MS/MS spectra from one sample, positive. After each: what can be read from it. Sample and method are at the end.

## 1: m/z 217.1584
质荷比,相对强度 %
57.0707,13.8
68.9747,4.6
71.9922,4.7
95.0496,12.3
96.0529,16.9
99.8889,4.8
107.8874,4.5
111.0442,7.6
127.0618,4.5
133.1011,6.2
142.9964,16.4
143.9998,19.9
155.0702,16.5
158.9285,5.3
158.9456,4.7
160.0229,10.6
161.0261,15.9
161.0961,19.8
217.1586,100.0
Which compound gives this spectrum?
Tentative composition C15H21O+. This spectrum alone may not be enough to confirm it. The spectrum may be mixed. Retention 32 s. Energy setting: 35.

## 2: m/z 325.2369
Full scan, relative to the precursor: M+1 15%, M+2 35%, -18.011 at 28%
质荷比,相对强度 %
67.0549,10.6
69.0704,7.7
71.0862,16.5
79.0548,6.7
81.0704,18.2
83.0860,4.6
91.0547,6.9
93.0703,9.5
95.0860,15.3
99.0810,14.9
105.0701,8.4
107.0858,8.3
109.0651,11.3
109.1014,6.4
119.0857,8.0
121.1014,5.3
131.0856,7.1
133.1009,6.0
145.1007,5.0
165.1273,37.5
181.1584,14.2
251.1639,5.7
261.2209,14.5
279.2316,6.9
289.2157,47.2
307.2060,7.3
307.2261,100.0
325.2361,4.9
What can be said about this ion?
C19H33O4+; most likely C19H32O4 as [M+H]+. No structure assigned. Retention 77 s. Energy setting: 35.

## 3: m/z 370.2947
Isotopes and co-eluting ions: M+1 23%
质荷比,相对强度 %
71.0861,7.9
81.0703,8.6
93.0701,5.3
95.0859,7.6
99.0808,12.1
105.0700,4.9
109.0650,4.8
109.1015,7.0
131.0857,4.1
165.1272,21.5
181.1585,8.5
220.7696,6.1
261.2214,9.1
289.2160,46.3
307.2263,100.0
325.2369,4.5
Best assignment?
C21H40NO4+; most likely C21H36O4 as [M+NH4]+. No structure assigned. Retention 82 s. Energy setting: 35.

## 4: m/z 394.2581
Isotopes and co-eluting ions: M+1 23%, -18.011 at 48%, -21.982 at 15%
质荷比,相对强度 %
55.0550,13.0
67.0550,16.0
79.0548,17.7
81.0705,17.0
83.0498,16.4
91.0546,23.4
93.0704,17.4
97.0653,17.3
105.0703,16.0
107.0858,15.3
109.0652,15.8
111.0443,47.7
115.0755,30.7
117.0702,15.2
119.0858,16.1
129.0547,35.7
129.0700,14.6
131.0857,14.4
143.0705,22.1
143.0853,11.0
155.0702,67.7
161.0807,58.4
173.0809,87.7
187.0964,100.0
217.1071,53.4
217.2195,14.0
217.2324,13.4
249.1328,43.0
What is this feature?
Tentative composition C22H36NO5+. Estimated probability 0.57. Retention 87 s. Energy setting: 35.
Ranked candidates for C22H32O5 [M+NH4]+: Crassin-acetate, C=C1C(=O)OC2CC1C(OC(C)=O)CC(C)=CCCC(C)=CCCC2(C)O (22%); 12,13-bisepieupalmerin acetate, C=C1C(=O)OC2C1CC1OC1(C)CCC=C(C)CCCC(C)C2OC(C)=O (9%); C=C1C(=O)OC2CC(C)=CCCC(C)=CCCC(C)(O)C(OC(C)=O)CC12 (3%); none of these (66%)
Annotated peaks: 55.0550 C4H7+; 67.0550 C5H7+; 79.0548 C6H7+; 81.0705 C6H9+; 83.0498 C5H7O+; 91.0546 C7H7+; 93.0704 C7H9+; 97.0653 C6H9O+; 105.0703 C8H9+; 107.0858 C8H11+; 109.0652 C7H9O+; 111.0443 C6H7O2+; 115.0755 C6H11O2+; 117.0702 C9H9+; 119.0858 C9H11+; 129.0547 C6H9O3+; 129.0700 C10H9+; 131.0857 C10H11+; 143.0705 C7H11O3+; 143.0853 C11H11+; 155.0702 C8H11O3+; 161.0807 C7H13O4+; 173.0809 C8H13O4+; 187.0964 C9H15O4+; 217.1071 C10H17O5+ (C12H19N lost)

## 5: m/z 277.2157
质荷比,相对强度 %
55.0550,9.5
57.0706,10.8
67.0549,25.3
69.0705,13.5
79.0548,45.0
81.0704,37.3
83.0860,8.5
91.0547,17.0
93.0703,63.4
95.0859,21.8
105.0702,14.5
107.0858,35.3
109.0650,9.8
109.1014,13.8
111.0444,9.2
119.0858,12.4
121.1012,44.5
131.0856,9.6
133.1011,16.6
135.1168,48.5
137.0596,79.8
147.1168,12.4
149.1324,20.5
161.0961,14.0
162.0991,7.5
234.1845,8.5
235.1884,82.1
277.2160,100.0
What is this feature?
The ion is C18H29O2+. Estimated probability 1.00. The spectrum may be mixed. Retention 91 s. Energy setting: 35.
Annotated peaks: 55.0550 C4H7+; 57.0706 C4H9+; 67.0549 C5H7+; 69.0705 C5H9+; 79.0548 C6H7+ (C12H22O2 lost); 81.0704 C6H9+ (C12H20O2 lost); 83.0860 C6H11+ (C12H18O2 lost); 91.0547 C7H7+ (C11H22O2 lost); 93.0703 C7H9+ (C11H20O2 lost); 95.0859 C7H11+ (C11H18O2 lost); 105.0702 C8H9+ (C10H20O2 lost); 107.0858 C8H11+ (C10H18O2 lost); 109.0650 C7H9O+ (C11H20O lost); 109.1014 C8H13+ (C10H16O2 lost); 111.0444 C6H7O2+ (C12H22 lost); 119.0858 C9H11+ (C9H18O2 lost); 121.1012 C9H13+ (C9H16O2 lost); 131.0856 C10H11+ (C8H18O2 lost); 133.1011 C10H13+ (C8H16O2 lost); 135.1168 C10H15+ (C8H14O2 lost); 137.0596 C8H9O2+ (C10H20 lost); 147.1168 C11H15+ (C7H14O2 lost); 149.1324 C11H17+ (C7H12O2 lost); 161.0961 C11H13O+ (C7H16O lost); 277.2160 C18H29O2+ precursor

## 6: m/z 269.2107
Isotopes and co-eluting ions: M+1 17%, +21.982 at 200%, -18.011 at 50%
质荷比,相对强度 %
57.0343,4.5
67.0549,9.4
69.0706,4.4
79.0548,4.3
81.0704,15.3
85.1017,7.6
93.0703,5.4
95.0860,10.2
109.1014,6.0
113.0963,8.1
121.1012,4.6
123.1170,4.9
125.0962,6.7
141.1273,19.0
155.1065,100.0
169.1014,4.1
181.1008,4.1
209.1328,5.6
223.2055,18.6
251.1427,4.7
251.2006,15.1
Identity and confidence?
Tentatively the lipid FA 16:2;O (C16H28O3, [M+H]+). Estimated probability 0.55. Retention 92 s. Energy setting: 35.
Annotated peaks: 57.0343 C3H5O+; 67.0549 C5H7+; 69.0706 C5H9+; 79.0548 C6H7+ (C10H22O3 lost); 81.0704 C6H9+ (C10H20O3 lost); 85.1017 C6H13+ (C10H16O3 lost); 93.0703 C7H9+ (C9H20O3 lost); 95.0860 C7H11+ (C9H18O3 lost); 109.1014 C8H13+ (C8H16O3 lost); 113.0963 C7H13O+ (C9H16O2 lost); 121.1012 C9H13+ (C7H16O3 lost); 123.1170 C9H15+ (C7H14O3 lost); 125.0962 C8H13O+ (C8H16O2 lost); 141.1273 C9H17O+ (C7H12O2 lost); 155.1065 C9H15O2+ (C7H14O lost); 223.2055 C15H27O+ (CH2O2 lost); 251.2006 C16H27O2+ (H2O lost)

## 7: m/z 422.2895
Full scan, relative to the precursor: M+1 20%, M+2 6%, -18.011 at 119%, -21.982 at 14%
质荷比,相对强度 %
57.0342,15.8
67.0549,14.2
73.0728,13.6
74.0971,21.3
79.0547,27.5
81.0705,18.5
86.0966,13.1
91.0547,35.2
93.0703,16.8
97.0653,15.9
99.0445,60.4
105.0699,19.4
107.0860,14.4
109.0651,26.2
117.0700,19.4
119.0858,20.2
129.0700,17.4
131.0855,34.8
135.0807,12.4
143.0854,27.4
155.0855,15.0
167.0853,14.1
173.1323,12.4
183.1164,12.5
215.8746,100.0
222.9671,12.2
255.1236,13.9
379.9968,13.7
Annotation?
Tentative composition C24H40NO5+. Estimated probability 0.73. Retention 93 s. Energy setting: 35.
Annotated peaks: 57.0342 C3H5O+; 67.0549 C5H7+; 74.0971 C4H12N+; 79.0547 C6H7+; 81.0705 C6H9+; 86.0966 C5H12N+; 91.0547 C7H7+; 93.0703 C7H9+; 97.0653 C6H9O+; 99.0445 C5H7O2+; 105.0699 C8H9+; 107.0860 C8H11+; 109.0651 C7H9O+; 117.0700 C9H9+; 119.0858 C9H11+; 129.0700 C10H9+; 131.0855 C10H11+; 135.0807 C9H11O+; 143.0854 C11H11+; 155.0855 C12H11+; 167.0853 C13H11+; 173.1323 C13H17+; 183.1164 C14H15+; 255.1236 C13H19O5+ (C11H21N lost)

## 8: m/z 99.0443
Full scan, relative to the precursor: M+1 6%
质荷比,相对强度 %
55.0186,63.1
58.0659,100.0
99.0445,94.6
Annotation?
The ion is C5H7O2+. Possibly formed in the source. Retention 104 s. Energy setting: 35.

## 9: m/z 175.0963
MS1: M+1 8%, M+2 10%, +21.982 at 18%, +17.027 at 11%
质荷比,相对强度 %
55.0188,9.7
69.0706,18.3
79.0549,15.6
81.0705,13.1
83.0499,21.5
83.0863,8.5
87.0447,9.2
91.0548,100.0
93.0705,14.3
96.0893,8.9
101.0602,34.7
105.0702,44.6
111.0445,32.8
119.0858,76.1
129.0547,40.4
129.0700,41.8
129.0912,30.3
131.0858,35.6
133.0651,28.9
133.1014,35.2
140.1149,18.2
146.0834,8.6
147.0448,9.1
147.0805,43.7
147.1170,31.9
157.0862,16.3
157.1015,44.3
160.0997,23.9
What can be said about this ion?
The ion is C8H15O4+. Retention 123 s. Energy setting: 35.

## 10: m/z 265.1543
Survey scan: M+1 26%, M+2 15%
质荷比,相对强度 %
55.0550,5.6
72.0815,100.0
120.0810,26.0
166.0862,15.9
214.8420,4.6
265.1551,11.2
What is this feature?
Likely Valylphenylalanine, CC(C)C(N)C(=O)NC(Cc1ccccc1)C(=O)O or a close isomer (C14H20N2O3, [M+H]+). Estimated probability 0.76. Retention 134 s. Energy setting: 35.
Ranked candidates for C14H20N2O3 [M+H]+: Valylphenylalanine, CC(C)C(N)C(=O)NC(Cc1ccccc1)C(=O)O (76%); none of these (24%)
Annotated peaks: 55.0550 C4H7+; 72.0815 C4H10N+ (C10H11NO3 lost); 120.0810 C8H10N+ (C6H11NO3 lost); 166.0862 C9H12NO2+ (C5H9NO lost); 265.1551 C14H21N2O3+ precursor

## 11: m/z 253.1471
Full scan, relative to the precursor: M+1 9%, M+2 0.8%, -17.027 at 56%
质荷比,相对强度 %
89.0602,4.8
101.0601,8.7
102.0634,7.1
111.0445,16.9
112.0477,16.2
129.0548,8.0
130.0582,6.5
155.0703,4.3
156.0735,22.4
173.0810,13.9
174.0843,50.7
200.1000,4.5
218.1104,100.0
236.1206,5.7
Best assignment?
The ion is C10H22NO6+. What was isolated is the M+1 isotope of that ion. Retention 145 s. Energy setting: 35.

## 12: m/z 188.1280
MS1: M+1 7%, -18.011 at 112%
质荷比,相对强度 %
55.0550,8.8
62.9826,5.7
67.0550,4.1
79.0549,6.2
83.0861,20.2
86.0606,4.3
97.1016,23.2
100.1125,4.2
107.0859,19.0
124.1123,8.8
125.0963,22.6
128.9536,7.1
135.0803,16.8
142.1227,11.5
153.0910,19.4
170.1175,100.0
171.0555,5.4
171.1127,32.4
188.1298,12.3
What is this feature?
Tentatively 9-amino-9-oxononanoic acid, NC(=O)CCCCCCCC(=O)O (C9H17NO3, [M+H]+). Class: Fatty Acyls. Estimated probability 0.50. Retention 154 s. Energy setting: 35.
Ranked candidates for C9H17NO3 [M+H]+: 9-amino-9-oxononanoic acid, NC(=O)CCCCCCCC(=O)O (50%); 8-amino-7-oxononanoic acid, CC(N)C(=O)CCCCCC(=O)O (7%); 8-amino-2-methyl-8-oxooctanoic acid, CC(CCCCCC(N)=O)C(=O)O (5%); none of these (38%)
Annotated peaks: 55.0550 C4H7+ (C5H11NO3 lost); 67.0550 C5H7+ (C4H11NO3 lost); 79.0549 C6H7+ (C3H11NO3 lost); 83.0861 C6H11+ (C3H7NO3 lost); 86.0606 C4H8NO+ (C5H10O2 lost); 97.1016 C7H13+ (C2H5NO3 lost); 100.1125 C6H14N+ (C3H4O3 lost); 107.0859 C8H11+ (CH7NO3 lost); 124.1123 C8H14N+ (CH2O2 + H2O lost); 125.0963 C8H13O+ (CH5NO2 lost); 135.0803 C9H11O+ (2 H2O + NH3 lost); 142.1227 C8H16NO+ (CH2O2 lost); 153.0910 C9H13O2+ (H2O + NH3 lost); 170.1175 C9H16NO2+ (H2O lost); 188.1298 C9H18NO3+ precursor

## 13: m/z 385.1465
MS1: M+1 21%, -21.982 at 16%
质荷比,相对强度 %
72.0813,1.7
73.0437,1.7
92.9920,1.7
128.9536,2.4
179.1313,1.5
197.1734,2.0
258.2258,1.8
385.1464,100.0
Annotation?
The ion is C16H26NaO9+. This ion alone may not settle the call. Retention 155 s. Energy setting: 35.

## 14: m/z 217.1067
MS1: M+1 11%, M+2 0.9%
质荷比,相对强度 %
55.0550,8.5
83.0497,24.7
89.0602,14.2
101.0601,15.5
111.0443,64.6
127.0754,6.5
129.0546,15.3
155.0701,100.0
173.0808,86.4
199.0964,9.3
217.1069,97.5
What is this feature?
Tentatively Lactone G (AA-DEG), O=C1CCCCC(=O)OCCOCCO1 (C10H16O5, [M+H]+). Estimated probability 0.62. Retention 177 s. Energy setting: 35.
Ranked candidates for C10H16O5 [M+H]+: Lactone G (AA-DEG), O=C1CCCCC(=O)OCCOCCO1 (62%); none of these (38%)
Annotated peaks: 55.0550 C4H7+ (C6H10O5 lost); 83.0497 C5H7O+ (C5H10O4 lost); 89.0602 C4H9O2+ (C6H8O3 lost); 101.0601 C5H9O2+ (C5H8O3 lost); 111.0443 C6H7O2+ (C4H10O3 lost); 127.0754 C7H11O2+ (C3H6O3 lost); 129.0546 C6H9O3+ (C4H8O2 lost); 155.0701 C8H11O3+ (C2H6O2 lost); 173.0808 C8H13O4+ (C2H4O lost); 199.0964 C10H15O4+ (H2O lost); 217.1069 C10H17O5+ precursor

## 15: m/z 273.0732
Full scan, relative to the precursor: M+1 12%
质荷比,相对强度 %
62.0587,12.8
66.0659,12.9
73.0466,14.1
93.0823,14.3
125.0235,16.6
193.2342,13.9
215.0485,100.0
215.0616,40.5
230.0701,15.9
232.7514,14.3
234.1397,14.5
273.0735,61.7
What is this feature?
The ion is C10H18KO6+. This ion alone may not settle the call. Much of the strong signal is not assigned to this ion. Retention 189 s. Energy setting: 35.

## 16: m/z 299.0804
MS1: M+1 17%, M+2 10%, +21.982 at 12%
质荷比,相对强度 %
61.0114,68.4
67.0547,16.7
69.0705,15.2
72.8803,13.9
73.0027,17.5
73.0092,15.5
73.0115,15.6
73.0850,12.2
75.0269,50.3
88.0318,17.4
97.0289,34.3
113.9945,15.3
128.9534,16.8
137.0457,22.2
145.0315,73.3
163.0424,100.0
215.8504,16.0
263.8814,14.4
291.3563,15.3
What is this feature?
[M+H]+ of C11H14N4O4S, probably 5'-Methylthioinosine, CSCC1OC(n2cnc3c(=O)[nH]cnc32)C(O)C1O. Estimated probability 0.72. Retention 217 s. Energy setting: 35.
Ranked candidates for C11H14N4O4S [M+H]+: 5'-Methylthioinosine, CSCC1OC(n2cnc3c(=O)[nH]cnc32)C(O)C1O (72%); none of these (28%)
Annotated peaks: 61.0114 C2H5S+; 67.0547 C5H7+; 69.0705 C5H9+; 73.0115 C3H5S+; 75.0269 C3H7S+; 88.0318 C7H4+•; 97.0289 C5H5O2+; 137.0457 C5H5N4O+ (C6H10O3S lost); 145.0315 C6H9O2S+ (C5H6N4O2 lost); 163.0424 C6H11O3S+ (C5H4N4O lost)

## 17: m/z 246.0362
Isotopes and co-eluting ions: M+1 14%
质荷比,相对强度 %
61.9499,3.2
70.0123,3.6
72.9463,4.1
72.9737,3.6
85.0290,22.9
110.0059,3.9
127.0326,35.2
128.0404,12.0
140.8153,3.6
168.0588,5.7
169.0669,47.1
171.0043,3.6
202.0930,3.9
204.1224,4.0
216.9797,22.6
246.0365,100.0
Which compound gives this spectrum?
By mass alone: 85.0290 C4H5O2+. Ranked ion formulas (unconfirmed): C8H12N3O2S2+ (score 0.10, explains 51%). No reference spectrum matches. Retention 219 s. Energy setting: 35.

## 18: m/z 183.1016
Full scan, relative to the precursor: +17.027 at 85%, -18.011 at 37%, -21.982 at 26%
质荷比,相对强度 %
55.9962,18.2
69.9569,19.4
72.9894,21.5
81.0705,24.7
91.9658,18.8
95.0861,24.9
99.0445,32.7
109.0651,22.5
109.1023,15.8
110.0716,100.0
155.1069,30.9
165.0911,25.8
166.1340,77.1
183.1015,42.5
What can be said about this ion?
Tentative composition C10H15O3+. Retention 220 s. Energy setting: 35.

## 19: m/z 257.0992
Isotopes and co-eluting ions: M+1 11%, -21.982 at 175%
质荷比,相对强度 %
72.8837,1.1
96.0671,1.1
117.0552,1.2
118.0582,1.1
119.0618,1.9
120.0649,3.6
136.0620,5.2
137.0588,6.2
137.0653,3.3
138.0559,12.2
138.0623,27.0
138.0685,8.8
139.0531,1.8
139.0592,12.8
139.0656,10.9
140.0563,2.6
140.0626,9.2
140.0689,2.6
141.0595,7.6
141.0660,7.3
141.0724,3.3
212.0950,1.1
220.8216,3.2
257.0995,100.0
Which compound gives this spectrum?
The ion is C10H18NaO6+. This ion alone may not settle the call. Retention 226 s. Energy setting: 35.

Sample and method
Mass spectrometer: Q Exactive
Setting: Puget Sound seawater, 8 m depth, summer
Treatment: 13C7,15N-labelled homarine
Method: HILIC positive mode DDA
Material: marine particulate matter on filter
Dose: 90 nM
Latitude and longitude as deposited: 48.15 N, 123.01 W
Time: 48 hours
Project: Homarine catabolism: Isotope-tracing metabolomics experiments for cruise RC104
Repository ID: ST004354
